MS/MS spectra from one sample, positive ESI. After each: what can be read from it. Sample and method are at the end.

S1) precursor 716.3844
abundant (>30%) | 185.0921 [C8H13N2O3+] 280.1672 298.1745 383.1565 411.2586 478.2307 496.2421 500.3093 501.3118 [C20H45N4O10+] 514.2515 [C22H36N5O9+] 609.3258 [C28H45N6O9+]
less abundant (10-30%) | 98.0599 [C5H8NO+] 167.0801 [C6H9N5O+•] 315.2063 [C19H27N2O2+] 384.2676 385.2198 450.2418 716.3817 [precursor]
Annotation?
C31H54N7O12+; most likely C31H53N7O12 as [M+H]+. No structure assigned. Estimated probability 0.78. Elutes at 3.3 min.

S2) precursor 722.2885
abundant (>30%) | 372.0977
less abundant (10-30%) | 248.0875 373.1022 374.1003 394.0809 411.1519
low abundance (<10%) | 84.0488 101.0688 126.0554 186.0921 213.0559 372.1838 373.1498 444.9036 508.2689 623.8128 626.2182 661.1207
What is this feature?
Low-mass fragments fit 126.0554 C6H8NO2+. Candidate ion formulas, none certain: C31H48NO18+ (75% of fragment height). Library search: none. Elutes at 3.5 min.

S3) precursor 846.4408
abundant (>30%) | 415.2125 [C24H31O6+] 437.1947 [C26H29O6+]
less abundant (10-30%) | 119.0847 [C9H11+] 416.2162 438.2003
low abundance (<10%) | 104.9239 120.0882 140.0658 281.1387 [C15H21O5+] 282.1400 295.1346 [C19H19O3+] 306.3140 [C21H40N+] 397.9221 418.2190 429.9199 432.2390 [C24H34NO6+] 432.3075 543.9387
Identity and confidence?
Tentative composition C48H64NO12+. Another ion of the same compound would help confirm this. Estimated probability 0.76. Elutes at 5.9 min.

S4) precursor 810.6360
abundant (>30%) | 184.0730 [C5H15NO4P+]
less abundant (10-30%) | 134.0135 146.9790 174.0104 177.1608 184.8848 185.0756 203.1778 208.0014 249.1553 274.1048 [C8H21NO7P+] 275.0886 312.7918 460.2082 547.3616 671.6306 [C45H83O3+] 689.4597 694.9932
What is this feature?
Tentative composition C47H89NO7P+. Elutes at 8.7 min.

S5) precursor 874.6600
abundant (>30%) | 184.0714
less abundant (10-30%) | 89.0620 592.4799 [C34H68NNaO3P+] 816.6000 [C47H86NaO7P+•]
low abundance (<10%) | 86.1060 125.0019 210.0900 263.2306 302.8309 464.9194 498.2351 553.5410 623.5746 726.5565 [C43H78NNaO4P+] 738.9924 758.9965 810.6478 [C49H90NNaO4P+ loss of CH2O2 + H2O] 815.5802
Which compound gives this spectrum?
Tentative composition C50H94NNaO7P+. Another ion of the same compound would help confirm this. Estimated probability 0.66. Elutes at 8.8 min.

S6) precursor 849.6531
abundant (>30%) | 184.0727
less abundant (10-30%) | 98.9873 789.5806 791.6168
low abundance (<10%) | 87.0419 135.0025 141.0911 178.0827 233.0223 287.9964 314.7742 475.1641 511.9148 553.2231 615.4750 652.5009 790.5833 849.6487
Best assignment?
A weak lead: PC O-42:6, C50H90NO7P, [M+H]+. The selected precursor is its M+1 isotope peak. Estimated probability 0.59. Elutes at 9.2 min.

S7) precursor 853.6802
abundant (>30%) | 184.0719 [C9H12O4+•]
less abundant (10-30%) | 233.0170 365.8862 853.6837 [precursor]
low abundance (<10%) | 186.0780 230.0979 [C17H12N+] 230.1388 [C11H20NO4+] 231.1413 232.1015 290.2100 [C18H28NO2+] 304.9653 430.9177 444.7313 455.2186 492.0020 581.7763 658.4548 667.6094
Which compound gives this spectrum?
Tentative composition C49H94N2O7P+. Elutes at 9.5 min.

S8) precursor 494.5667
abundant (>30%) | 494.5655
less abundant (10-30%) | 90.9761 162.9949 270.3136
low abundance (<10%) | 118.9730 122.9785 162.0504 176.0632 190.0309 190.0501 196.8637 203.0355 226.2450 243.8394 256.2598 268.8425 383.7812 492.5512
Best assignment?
Tentative composition C34H72N+. Elutes at 12.9 min.

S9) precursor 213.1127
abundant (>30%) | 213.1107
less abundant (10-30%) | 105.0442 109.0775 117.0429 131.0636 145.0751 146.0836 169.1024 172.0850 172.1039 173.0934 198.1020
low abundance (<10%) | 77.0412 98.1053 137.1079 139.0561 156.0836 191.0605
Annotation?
Low-mass fragments fit 137.1079 C8H13N2+, 105.0442 C6H5N2+. No confident formula. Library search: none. Elutes at 13.1 min.

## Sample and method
Organism or sample type: Homo sapiens
Mass spectrometer: maXis
Preparation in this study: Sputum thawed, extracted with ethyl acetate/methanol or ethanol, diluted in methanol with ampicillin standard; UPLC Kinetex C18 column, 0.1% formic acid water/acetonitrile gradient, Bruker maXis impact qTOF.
Material: mouth rinse
Method: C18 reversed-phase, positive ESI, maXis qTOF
Study: Cross Sectional CF Sputum Samples
Accession: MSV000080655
